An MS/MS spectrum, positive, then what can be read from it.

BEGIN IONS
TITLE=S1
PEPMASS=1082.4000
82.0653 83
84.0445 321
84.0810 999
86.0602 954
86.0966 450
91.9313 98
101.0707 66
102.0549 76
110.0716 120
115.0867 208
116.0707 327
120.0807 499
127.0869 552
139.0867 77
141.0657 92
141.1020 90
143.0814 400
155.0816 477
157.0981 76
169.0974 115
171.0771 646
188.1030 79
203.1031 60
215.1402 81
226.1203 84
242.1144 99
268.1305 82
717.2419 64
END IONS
Small ions: 171.0771 C7H11N2O3+, 169.0974 C8H13N2O2+, 155.0816 C7H11N2O2+, 143.0814 C6H11N2O2+, 141.1020 C7H13N2O+, 141.0657 C6H9N2O2+, 139.0867 C7H11N2O+, 127.0869 C6H11N2O+, 120.0807 C8H10N+, 116.0707 C5H10NO2+, 115.0867 C5H11N2O+, 110.0716 C5H8N3+, 102.0549 C4H8NO2+, 101.0707 C4H9N2O+, 86.0966 C5H12N+, 86.0602 C4H8NO+, 84.0810 C5H10N+, 84.0445 C4H6NO+, 82.0653 C5H8N+. Commonly read as 120.0807 (phenylalanine immonium), 86.0966 (leucine or isoleucine immonium), 84.0810 (lysine or pipecolate immonium), though other structures fit. RT 394 s.

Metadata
Source given for the study: environmental samples
Acquired on: Q Exactive
Sample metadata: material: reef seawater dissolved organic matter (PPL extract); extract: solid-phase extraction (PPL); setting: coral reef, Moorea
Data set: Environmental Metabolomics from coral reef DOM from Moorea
